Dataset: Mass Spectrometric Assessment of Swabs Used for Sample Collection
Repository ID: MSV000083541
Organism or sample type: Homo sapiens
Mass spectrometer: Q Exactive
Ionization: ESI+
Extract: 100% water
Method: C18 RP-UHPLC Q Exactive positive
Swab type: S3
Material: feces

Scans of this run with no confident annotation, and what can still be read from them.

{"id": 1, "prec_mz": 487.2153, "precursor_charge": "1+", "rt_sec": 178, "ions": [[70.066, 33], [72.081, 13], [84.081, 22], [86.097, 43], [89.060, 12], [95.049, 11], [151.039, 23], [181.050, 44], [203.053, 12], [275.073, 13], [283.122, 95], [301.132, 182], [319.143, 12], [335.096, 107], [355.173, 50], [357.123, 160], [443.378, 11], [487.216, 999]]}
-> Precursor loses C5H8O4 to 355.173. Low-mass fragments fit 89.060 C4H9O2+, 86.097 C5H12N+, 84.081 C5H10N+, 72.081 C4H10N+, 70.066 C4H8N+.

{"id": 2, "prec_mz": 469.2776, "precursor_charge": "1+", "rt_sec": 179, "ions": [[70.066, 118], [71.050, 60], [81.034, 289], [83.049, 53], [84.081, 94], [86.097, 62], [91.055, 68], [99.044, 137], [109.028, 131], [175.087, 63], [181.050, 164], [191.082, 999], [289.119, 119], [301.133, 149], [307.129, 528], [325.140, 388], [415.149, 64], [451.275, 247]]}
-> Low-mass fragments fit 109.028 C6H5O2+, 99.044 C5H7O2+, 91.055 C7H7+, 86.097 C5H12N+, 84.081 C5H10N+, 83.049 C5H7O+, 81.034 C5H5O+, 71.050 C4H7O+, 70.066 C4H8N+.

{"id": 3, "prec_mz": 491.1645, "precursor_charge": "1+", "rt_sec": 179, "ions": [[70.066, 94, "C4H8N+"], [72.081, 58, "C4H10N+"], [85.029, 64, "C4H5O2+"], [86.097, 119, "C5H12N+"], [95.050, 86, "C6H7O+"], [95.086, 73, "C7H11+"], [101.059, 58, "C5H9O2+"], [112.087, 67], [116.070, 62, "C5H10NO2+"], [157.077, 58], [181.050, 64, "C9H9O4+"], [252.194, 55], [347.125, 120], [429.164, 639, "C20H26N2NaO7+ (CH2O3 lost)"], [491.163, 999, "C21H28N2NaO10+ (precursor)"]]}
-> Tentative composition C21H28N2NaO10+. This ion alone may not settle the call. Estimated probability 0.65.
